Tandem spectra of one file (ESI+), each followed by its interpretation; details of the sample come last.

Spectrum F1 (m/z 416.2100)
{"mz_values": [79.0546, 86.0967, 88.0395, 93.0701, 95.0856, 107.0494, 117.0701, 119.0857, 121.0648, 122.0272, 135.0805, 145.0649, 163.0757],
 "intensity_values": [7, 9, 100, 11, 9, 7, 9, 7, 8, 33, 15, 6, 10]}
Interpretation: C20H34NO6S+; most likely C20H33NO6S as [M+H]+. No structure assigned. Confidence 0.77. Retention time: 253 s.
Annotated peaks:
163.0757 = C10H11O2+
145.0649 = C10H9O+
135.0805 = C9H11O+
122.0272 = C3H8NO2S+
121.0648 = C8H9O+
119.0857 = C9H11+
117.0701 = C9H9+
107.0494 = C7H7O+
95.0856 = C7H11+
93.0701 = C7H9+
88.0395 = C3H6NO2+
86.0967 = C5H12N+
79.0546 = C6H7+

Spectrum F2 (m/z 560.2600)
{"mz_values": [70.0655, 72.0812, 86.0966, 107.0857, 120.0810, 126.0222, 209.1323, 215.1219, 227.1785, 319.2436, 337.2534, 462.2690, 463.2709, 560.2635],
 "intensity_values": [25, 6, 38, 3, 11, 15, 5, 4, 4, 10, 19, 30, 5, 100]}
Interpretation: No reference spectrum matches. No confident formula. Low-mass fragments fit 120.0810 C8H10N+, 107.0857 C8H11+, 86.0966 C5H12N+, 72.0812 C4H10N+, 70.0655 C4H8N+. Retention time: 253 s.

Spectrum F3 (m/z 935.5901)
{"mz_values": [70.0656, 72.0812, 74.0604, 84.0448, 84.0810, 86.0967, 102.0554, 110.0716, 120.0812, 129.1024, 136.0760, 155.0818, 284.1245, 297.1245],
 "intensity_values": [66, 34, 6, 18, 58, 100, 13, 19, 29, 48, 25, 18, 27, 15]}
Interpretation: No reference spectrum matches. No confident formula. Low-mass fragments fit 155.0818 C7H11N2O2+, 136.0760 C8H10NO+, 120.0812 C8H10N+, 110.0716 C5H8N3+, 102.0554 C4H8NO2+, 86.0967 C5H12N+, 84.0810 C5H10N+, 84.0448 C4H6NO+, 74.0604 C3H8NO+, 72.0812 C4H10N+, 70.0656 C4H8N+. Retention time: 253 s.

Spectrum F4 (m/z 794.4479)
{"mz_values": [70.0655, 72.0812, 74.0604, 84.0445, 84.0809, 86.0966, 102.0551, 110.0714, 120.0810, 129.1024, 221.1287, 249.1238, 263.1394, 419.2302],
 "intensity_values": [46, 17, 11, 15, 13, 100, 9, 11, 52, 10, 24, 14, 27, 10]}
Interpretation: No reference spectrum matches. No confident formula. Low-mass fragments fit 120.0810 C8H10N+, 110.0714 C5H8N3+, 102.0551 C4H8NO2+, 86.0966 C5H12N+, 84.0809 C5H10N+, 84.0445 C4H6NO+, 74.0604 C3H8NO+, 72.0812 C4H10N+, 70.0655 C4H8N+. Retention time: 253 s.

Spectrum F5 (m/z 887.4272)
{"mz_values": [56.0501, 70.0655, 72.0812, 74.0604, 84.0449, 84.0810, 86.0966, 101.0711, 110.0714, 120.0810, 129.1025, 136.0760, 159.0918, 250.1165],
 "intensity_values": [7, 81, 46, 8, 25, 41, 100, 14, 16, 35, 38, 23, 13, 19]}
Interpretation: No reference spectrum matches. No confident formula. Low-mass fragments fit 159.0918 C10H11N2+, 136.0760 C8H10NO+, 120.0810 C8H10N+, 110.0714 C5H8N3+, 101.0711 C4H9N2O+, 86.0966 C5H12N+, 84.0810 C5H10N+, 84.0449 C4H6NO+, 74.0604 C3H8NO+, 72.0812 C4H10N+, 70.0655 C4H8N+, 56.0501 C3H6N+. Retention time: 254 s.

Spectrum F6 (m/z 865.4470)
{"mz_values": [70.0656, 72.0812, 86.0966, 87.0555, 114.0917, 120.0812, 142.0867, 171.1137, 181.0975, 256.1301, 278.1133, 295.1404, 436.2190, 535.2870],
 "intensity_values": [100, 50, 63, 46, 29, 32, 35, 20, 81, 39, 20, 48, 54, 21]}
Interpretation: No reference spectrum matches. No confident formula. Low-mass fragments fit 142.0867 C7H12NO2+, 120.0812 C8H10N+, 114.0917 C6H12NO+, 87.0555 C3H7N2O+, 86.0966 C5H12N+, 72.0812 C4H10N+, 70.0656 C4H8N+. Retention time: 254 s.

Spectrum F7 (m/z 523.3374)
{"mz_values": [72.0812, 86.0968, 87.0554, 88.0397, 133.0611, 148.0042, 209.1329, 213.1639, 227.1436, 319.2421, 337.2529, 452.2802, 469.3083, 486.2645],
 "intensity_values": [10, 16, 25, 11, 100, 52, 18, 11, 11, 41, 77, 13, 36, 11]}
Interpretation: Likely Asn-CA, CC(CCC(=O)NC(CC(N)=O)C(=O)O)C1CCC2C3C(O)CC4CC(O)CCC4(C)C3CC(O)C12C or a close isomer (C28H46N2O7, [M+H]+). Likely class: Steroids and steroid derivatives. Confidence 0.84. Retention time: 255 s.
Annotated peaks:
469.3083 = C28H41N2O4+
452.2802 = C28H38NO4+
227.1436 = C16H19O+
213.1639 = C16H21+
209.1329 = C16H17+
133.0611 = C4H9N2O3+
88.0397 = C3H6NO2+
87.0554 = C3H7N2O+
86.0968 = C5H12N+
72.0812 = C4H10N+
Chance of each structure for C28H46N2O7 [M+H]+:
Asn-CA, CC(CCC(=O)NC(CC(N)=O)C(=O)O)C1CCC2C3C(O)CC4CC(O)CCC4(C)C3CC(O)C12C 0.24
none of these 0.76

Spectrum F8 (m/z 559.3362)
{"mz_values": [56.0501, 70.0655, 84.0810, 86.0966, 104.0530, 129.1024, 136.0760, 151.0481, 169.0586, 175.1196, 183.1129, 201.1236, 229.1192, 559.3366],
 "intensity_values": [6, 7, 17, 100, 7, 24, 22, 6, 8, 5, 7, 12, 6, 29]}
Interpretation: Likely Gln-CA, CC(CCC(=O)NC(CCC(N)=O)C(=O)O)C1CCC2C3C(O)CC4CC(O)CCC4(C)C3CC(O)C12C or a close isomer (C29H48N2O7, [M+Na]+). Likely class: Steroids and steroid derivatives. This scan alone may not settle the call. Confidence 0.86. Retention time: 255 s.
Annotated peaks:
559.3366 = precursor
201.1236 = C9H17N2O3+
183.1129 = C9H15N2O2+
169.0586 = C5H10N2NaO3+
151.0481 = C5H8N2NaO2+
136.0760 = C8H10NO+
86.0966 = C5H12N+
84.0810 = C5H10N+
70.0655 = C4H8N+
56.0501 = C3H6N+

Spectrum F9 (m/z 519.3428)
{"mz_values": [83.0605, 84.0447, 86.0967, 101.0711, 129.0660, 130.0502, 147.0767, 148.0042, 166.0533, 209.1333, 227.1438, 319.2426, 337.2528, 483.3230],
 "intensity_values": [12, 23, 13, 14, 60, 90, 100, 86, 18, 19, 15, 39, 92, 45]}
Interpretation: Tentatively Gln-CA, CC(CCC(=O)NC(CCC(N)=O)C(=O)O)C1CCC2C3C(O)CC4CC(O)CCC4(C)C3CC(O)C12C or a related isomer (C29H48N2O7, [M+H-H2O]+). Likely class: Steroids and steroid derivatives. Confidence 0.65. Retention time: 256 s.
Annotated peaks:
483.3230 = C29H43N2O4+
337.2528 = C24H33O+
227.1438 = C16H19O+
209.1333 = C16H17+
166.0533 = C11H6N2+•
147.0767 = C5H11N2O3+
130.0502 = C5H8NO3+
129.0660 = C5H9N2O2+
101.0711 = C4H9N2O+
86.0967 = C5H12N+
84.0447 = C4H6NO+
83.0605 = C4H7N2+

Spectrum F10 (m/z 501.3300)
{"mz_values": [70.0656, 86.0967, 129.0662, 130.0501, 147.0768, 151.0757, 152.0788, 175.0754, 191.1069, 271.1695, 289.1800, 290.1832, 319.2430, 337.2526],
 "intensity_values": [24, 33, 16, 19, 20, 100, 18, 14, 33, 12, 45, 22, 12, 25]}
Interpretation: Tentatively Gln-CA, CC(CCC(=O)NC(CCC(N)=O)C(=O)O)C1CCC2C3C(O)CC4CC(O)CCC4(C)C3CC(O)C12C or a related isomer (C29H48N2O7, [M+H-2H2O]+). This scan alone may not settle the call. Confidence 0.66. Retention time: 257 s.
Annotated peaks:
337.2526 = C24H33O+
319.2430 = C24H31+
289.1800 = C18H25O3+
271.1695 = C18H23O2+
191.1069 = C12H15O2+
175.0754 = C11H11O2+
151.0757 = C9H11O2+
147.0768 = C5H11N2O3+
130.0501 = C5H8NO3+
129.0662 = C5H9N2O2+
86.0967 = C5H12N+
70.0656 = C4H8N+
Chance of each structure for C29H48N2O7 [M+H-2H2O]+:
Gln-CA, CC(CCC(=O)NC(CCC(N)=O)C(=O)O)C1CCC2C3C(O)CC4CC(O)CCC4(C)C3CC(O)C12C 0.37
none of these 0.63

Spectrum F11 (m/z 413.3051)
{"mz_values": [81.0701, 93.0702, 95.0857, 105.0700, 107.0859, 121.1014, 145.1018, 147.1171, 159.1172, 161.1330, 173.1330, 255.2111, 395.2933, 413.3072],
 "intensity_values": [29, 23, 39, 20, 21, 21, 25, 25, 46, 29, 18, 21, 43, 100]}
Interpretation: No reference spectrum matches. No confident formula. Low-mass fragments fit 173.1330 C13H17+, 161.1330 C12H17+, 159.1172 C12H15+, 147.1171 C11H15+, 145.1018 C11H13+, 121.1014 C9H13+, 107.0859 C8H11+, 105.0700 C8H9+, 95.0857 C7H11+, 93.0702 C7H9+, 81.0701 C6H9+. Retention time: 259 s.

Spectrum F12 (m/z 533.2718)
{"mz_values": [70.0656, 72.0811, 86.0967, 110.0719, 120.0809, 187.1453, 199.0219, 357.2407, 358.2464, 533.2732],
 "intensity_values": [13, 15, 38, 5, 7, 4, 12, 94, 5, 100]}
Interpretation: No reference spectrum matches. No confident formula. Precursor loses C6H8O6 to 357.2407. Low-mass fragments fit 120.0809 C8H10N+, 86.0967 C5H12N+, 72.0811 C4H10N+, 70.0656 C4H8N+. Retention time: 259 s.

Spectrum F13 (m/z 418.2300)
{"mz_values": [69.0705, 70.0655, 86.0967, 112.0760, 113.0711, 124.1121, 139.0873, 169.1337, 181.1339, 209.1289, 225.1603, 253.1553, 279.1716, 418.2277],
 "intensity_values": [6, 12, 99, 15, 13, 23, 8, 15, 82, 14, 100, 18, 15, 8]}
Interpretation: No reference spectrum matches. Ranked ion formulas (unconfirmed): C17H32N5O7+ (100% of fragment height). Low-mass fragments fit 169.1337 C9H17N2O+, 139.0873 C7H11N2O+, 124.1121 C8H14N+, 113.0711 C5H9N2O+, 112.0760 C6H10NO+, 86.0967 C5H12N+, 70.0655 C4H8N+, 69.0705 C5H9+. Retention time: 259 s.

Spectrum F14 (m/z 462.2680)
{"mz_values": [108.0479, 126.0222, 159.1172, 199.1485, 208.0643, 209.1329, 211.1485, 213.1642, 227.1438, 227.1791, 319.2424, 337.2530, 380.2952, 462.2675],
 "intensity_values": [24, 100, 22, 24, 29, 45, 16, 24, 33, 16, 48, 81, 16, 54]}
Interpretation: Ion formula probably C26H40NO4S+. Confidence 0.64. Retention time: 260 s.
Annotated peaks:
462.2675 = precursor
380.2952 = C26H38NO+
337.2530 = C24H33O+
319.2424 = C24H31+
227.1791 = C17H23+
227.1438 = C16H19O+
213.1642 = C16H21+
211.1485 = C16H19+
209.1329 = C16H17+
208.0643 = C7H14NO4S+
199.1485 = C15H19+
159.1172 = C12H15+
126.0222 = C2H8NO3S+
108.0479 = C3H10NOS+

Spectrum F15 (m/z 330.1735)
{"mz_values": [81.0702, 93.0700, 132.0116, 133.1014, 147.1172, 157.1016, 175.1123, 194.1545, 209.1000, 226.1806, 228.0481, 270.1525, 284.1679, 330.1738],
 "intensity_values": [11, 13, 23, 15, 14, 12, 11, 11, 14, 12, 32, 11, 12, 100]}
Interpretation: Ion formula probably C16H28NO4S+. Confidence 0.75. Retention time: 261 s.
Annotated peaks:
330.1738 = precursor
284.1679 = C15H26NO2S+
270.1525 = C14H24NO2S+
226.1806 = C13H24NO2+
209.1000 = C12H17OS+
194.1545 = C12H20NO+
175.1123 = C12H15O+
157.1016 = C12H13+
147.1172 = C11H15+
133.1014 = C10H13+
132.0116 = C4H6NO2S+
93.0700 = C7H9+
81.0702 = C6H9+
Chance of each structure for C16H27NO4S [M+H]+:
COC(=O)CCCCCCC=CCCC1NC(C(=O)O)CS1 (in silico) 0.11
none of these 0.89

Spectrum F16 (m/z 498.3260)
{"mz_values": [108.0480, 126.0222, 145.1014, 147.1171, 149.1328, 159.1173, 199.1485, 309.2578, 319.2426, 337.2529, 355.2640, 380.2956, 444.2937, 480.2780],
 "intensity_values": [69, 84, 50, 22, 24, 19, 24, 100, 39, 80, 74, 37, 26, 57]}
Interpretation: Ion formula probably C27H48NO5S+. Likely class: Steroids and steroid derivatives. This scan alone may not settle the call. Confidence 0.84. Retention time: 261 s.
Annotated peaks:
444.2937 = C27H42NO2S+
380.2956 = C26H38NO+
355.2640 = C24H35O2+
337.2529 = C24H33O+
319.2426 = C24H31+
199.1485 = C15H19+
159.1173 = C12H15+
149.1328 = C11H17+
147.1171 = C11H15+
145.1014 = C11H13+
126.0222 = C2H8NO3S+
108.0480 = C3H10NOS+

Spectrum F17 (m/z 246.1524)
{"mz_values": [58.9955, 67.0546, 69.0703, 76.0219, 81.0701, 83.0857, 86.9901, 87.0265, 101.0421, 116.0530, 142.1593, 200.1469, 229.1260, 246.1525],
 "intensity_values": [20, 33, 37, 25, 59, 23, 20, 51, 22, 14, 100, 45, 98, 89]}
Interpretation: [M+H]+ of C12H23NO2S, probably 2-octyl-1,3-thiazolidine-4-carboxylic acid, CCCCCCCCC1NC(C(=O)O)CS1. Likely class: Carboxylic acids and derivatives. Confidence 0.70. Retention time: 261 s.
Annotated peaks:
246.1525 = precursor
229.1260 = C12H21O2S+
200.1469 = C11H22NS+
142.1593 = C9H20N+
116.0530 = C5H10NS+
101.0421 = C5H9S+
87.0265 = C4H7S+
86.9901 = C3H3OS+
83.0857 = C6H11+
81.0701 = C6H9+
76.0219 = C2H6NS+
69.0703 = C5H9+
67.0546 = C5H7+
58.9955 = C2H3S+
Chance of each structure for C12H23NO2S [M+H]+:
2-octyl-1,3-thiazolidine-4-carboxylic acid, CCCCCCCCC1NC(C(=O)O)CS1 0.70
none of these 0.30

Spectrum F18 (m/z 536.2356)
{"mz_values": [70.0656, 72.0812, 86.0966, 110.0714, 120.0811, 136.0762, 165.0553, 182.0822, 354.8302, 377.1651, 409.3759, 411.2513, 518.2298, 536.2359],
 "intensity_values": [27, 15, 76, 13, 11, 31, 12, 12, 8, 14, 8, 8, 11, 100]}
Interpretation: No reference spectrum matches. No confident formula. Low-mass fragments fit 136.0762 C8H10NO+, 120.0811 C8H10N+, 110.0714 C5H8N3+, 86.0966 C5H12N+, 72.0812 C4H10N+, 70.0656 C4H8N+. Retention time: 263 s.

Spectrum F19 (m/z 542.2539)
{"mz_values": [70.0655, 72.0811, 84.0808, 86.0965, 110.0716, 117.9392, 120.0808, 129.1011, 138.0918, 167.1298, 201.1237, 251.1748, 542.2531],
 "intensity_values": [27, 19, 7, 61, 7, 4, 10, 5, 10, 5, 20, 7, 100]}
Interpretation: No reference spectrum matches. No confident formula. Low-mass fragments fit 138.0918 C8H12NO+, 120.0808 C8H10N+, 86.0965 C5H12N+, 84.0808 C5H10N+, 72.0811 C4H10N+, 70.0655 C4H8N+. Retention time: 263 s.

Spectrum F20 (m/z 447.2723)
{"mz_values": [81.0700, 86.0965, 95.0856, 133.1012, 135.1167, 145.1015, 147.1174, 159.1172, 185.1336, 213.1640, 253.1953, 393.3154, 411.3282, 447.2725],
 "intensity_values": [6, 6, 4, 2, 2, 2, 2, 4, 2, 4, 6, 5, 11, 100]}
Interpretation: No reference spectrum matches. No confident formula. Low-mass fragments fit 159.1172 C12H15+, 147.1174 C11H15+, 145.1015 C11H13+, 135.1167 C10H15+, 133.1012 C10H13+, 95.0856 C7H11+, 86.0965 C5H12N+, 81.0700 C6H9+. Retention time: 263 s.

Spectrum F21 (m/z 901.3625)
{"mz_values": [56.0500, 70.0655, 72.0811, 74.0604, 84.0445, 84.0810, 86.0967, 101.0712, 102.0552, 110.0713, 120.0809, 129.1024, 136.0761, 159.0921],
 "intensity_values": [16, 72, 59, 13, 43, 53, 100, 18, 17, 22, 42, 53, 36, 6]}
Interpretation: C48H54N4NaO12+; most likely C48H54N4O12 as [M+Na]+. No structure assigned. Another ion of the same compound would help confirm this. Confidence 0.71. Retention time: 264 s.
Annotated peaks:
159.0921 = C10H11N2+
136.0761 = C8H10NO+
120.0809 = C8H10N+
110.0713 = C5H8N3+
102.0552 = C4H8NO2+
101.0712 = C4H9N2O+
86.0967 = C5H12N+
84.0810 = C5H10N+
84.0445 = C4H6NO+
74.0604 = C3H8NO+
72.0811 = C4H10N+
70.0655 = C4H8N+
56.0500 = C3H6N+

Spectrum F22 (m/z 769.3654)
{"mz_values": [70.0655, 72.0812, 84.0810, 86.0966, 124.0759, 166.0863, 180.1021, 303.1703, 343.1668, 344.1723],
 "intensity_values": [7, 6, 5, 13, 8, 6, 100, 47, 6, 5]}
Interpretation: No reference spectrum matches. No confident formula. Low-mass fragments fit 124.0759 C7H10NO+, 86.0966 C5H12N+, 84.0810 C5H10N+, 72.0812 C4H10N+, 70.0655 C4H8N+. Retention time: 264 s.

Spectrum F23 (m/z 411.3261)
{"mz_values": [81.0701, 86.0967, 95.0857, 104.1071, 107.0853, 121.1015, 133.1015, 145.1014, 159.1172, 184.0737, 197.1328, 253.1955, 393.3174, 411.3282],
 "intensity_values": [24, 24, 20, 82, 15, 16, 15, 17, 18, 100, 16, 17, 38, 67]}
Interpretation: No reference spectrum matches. No confident formula. Low-mass fragments fit 159.1172 C12H15+, 145.1014 C11H13+, 133.1015 C10H13+, 121.1015 C9H13+, 107.0853 C8H11+, 104.1071 C5H14NO+, 95.0857 C7H11+, 86.0967 C5H12N+, 81.0701 C6H9+. Retention time: 264 s.

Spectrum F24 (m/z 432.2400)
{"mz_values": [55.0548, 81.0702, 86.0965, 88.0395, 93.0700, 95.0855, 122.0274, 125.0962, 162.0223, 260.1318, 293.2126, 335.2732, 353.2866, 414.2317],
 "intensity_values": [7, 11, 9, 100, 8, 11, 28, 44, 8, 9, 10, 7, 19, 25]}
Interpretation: Ion formula probably C21H38NO6S+. This scan alone may not settle the call. Confidence 0.68. Retention time: 266 s.
Annotated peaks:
414.2317 = C21H36NO5S+
293.2126 = C18H29O3+
260.1318 = C12H22NO3S+
162.0223 = C5H8NO3S+
125.0962 = C8H13O+
122.0274 = C3H8NO2S+
95.0855 = C7H11+
93.0700 = C7H9+
88.0395 = C3H6NO2+
86.0965 = C5H12N+
81.0702 = C6H9+
55.0548 = C4H7+

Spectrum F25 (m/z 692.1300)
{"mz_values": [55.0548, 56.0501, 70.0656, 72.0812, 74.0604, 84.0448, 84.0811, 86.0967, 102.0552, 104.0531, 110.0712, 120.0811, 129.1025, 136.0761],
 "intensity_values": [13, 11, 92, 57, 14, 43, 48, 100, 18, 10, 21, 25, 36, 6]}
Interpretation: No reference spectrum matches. No confident formula. Low-mass fragments fit 136.0761 C8H10NO+, 120.0811 C8H10N+, 110.0712 C5H8N3+, 102.0552 C4H8NO2+, 86.0967 C5H12N+, 84.0811 C5H10N+, 84.0448 C4H6NO+, 74.0604 C3H8NO+, 72.0812 C4H10N+, 70.0656 C4H8N+, 56.0501 C3H6N+, 55.0548 C4H7+. Retention time: 266 s.

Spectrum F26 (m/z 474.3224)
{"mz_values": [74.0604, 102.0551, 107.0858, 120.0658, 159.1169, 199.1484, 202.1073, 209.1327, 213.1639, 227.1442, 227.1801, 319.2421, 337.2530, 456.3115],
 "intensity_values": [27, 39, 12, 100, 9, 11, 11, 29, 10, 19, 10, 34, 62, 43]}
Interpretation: [M+H-2H2O]+ of C28H47NO7; best candidate, uncertain: Thr-CA, CC(O)C(NC(=O)CCC(C)C1CCC2C3C(O)CC4CC(O)CCC4(C)C3CC(O)C12C)C(=O)O. Likely class: Steroids and steroid derivatives. Confidence 0.56. Retention time: 267 s.
Annotated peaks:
456.3115 = C28H42NO4+
337.2530 = C24H33O+
227.1801 = C17H23+
227.1442 = C16H19O+
213.1639 = C16H21+
209.1327 = C16H17+
202.1073 = C9H16NO4+
199.1484 = C15H19+
159.1169 = C12H15+
120.0658 = C4H10NO3+
107.0858 = C8H11+
102.0551 = C4H8NO2+
74.0604 = C3H8NO+
Chance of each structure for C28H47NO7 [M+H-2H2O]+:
Thr-CA, CC(O)C(NC(=O)CCC(C)C1CCC2C3C(O)CC4CC(O)CCC4(C)C3CC(O)C12C)C(=O)O 0.56
CC(CCC(=O)NC(CCO)C(=O)O)C1CCC2C3C(O)CC4CC(O)CCC4(C)C3CC(O)C12C (in silico) 0.04
none of these 0.40

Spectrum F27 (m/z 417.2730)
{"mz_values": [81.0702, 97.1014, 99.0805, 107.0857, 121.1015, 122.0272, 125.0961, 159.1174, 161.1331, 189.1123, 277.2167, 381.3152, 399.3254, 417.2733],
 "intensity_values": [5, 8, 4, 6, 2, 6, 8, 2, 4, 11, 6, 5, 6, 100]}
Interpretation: C22H38N2NaO4+; most likely C22H38N2O4 as [M+Na]+. No structure assigned. Another ion of the same compound would help confirm this. Confidence 0.76. Retention time: 267 s.
Annotated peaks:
417.2733 = precursor
277.2167 = C18H29O2+
189.1123 = C9H17O4+
161.1331 = C12H17+
159.1174 = C12H15+
125.0961 = C8H13O+
121.1015 = C9H13+
107.0857 = C8H11+
99.0805 = C6H11O+
97.1014 = C7H13+
81.0702 = C6H9+

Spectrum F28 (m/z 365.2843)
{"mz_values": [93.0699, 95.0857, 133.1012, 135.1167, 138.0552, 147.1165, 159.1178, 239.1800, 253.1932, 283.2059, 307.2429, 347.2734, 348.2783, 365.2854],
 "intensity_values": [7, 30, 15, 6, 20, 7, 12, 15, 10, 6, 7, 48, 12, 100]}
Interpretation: Ion formula probably C26H37O+. This scan alone may not settle the call. Confidence 0.86. Retention time: 268 s.
Annotated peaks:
365.2854 = precursor
347.2734 = C26H35+
307.2429 = C23H31+
283.2059 = C20H27O+
239.1800 = C18H23+
159.1178 = C12H15+
147.1165 = C11H15+
135.1167 = C10H15+
133.1012 = C10H13+
95.0857 = C7H11+
93.0699 = C7H9+
Chance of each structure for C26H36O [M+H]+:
Cc1ccc(CC2CCC3C2CCC2C3CC=C3CC(O)CCC32C)cc1 0.11
C=CC(=CC=CC)C1=CCC2C3CC=C4CC(O)CCC4(C)C3CCC12C 0.05
C=CC=CC(=CC)C1=CCC2C3CC=C4CC(O)CCC4(C)C3CCC12C 0.05
none of these 0.79

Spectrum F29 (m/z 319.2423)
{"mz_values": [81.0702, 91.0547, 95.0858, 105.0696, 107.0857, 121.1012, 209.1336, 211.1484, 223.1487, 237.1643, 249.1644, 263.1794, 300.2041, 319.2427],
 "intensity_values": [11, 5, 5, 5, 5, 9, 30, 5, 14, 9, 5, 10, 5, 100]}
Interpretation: Ion formula probably C24H31+. This scan alone may not settle the call. Confidence 0.74. Retention time: 269 s.
Annotated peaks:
319.2427 = precursor
263.1794 = C20H23+
249.1644 = C19H21+
237.1643 = C18H21+
223.1487 = C17H19+
211.1484 = C16H19+
209.1336 = C16H17+
121.1012 = C9H13+
107.0857 = C8H11+
105.0696 = C8H9+
95.0858 = C7H11+
91.0547 = C7H7+
81.0702 = C6H9+

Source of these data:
Organism or sample type: Mus musculus
MS platform: Q Exactive
This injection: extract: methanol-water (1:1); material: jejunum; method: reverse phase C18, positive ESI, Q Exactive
Study: ABX 3D Mouse Plates 1-16
Tags: 3DMouse
Repository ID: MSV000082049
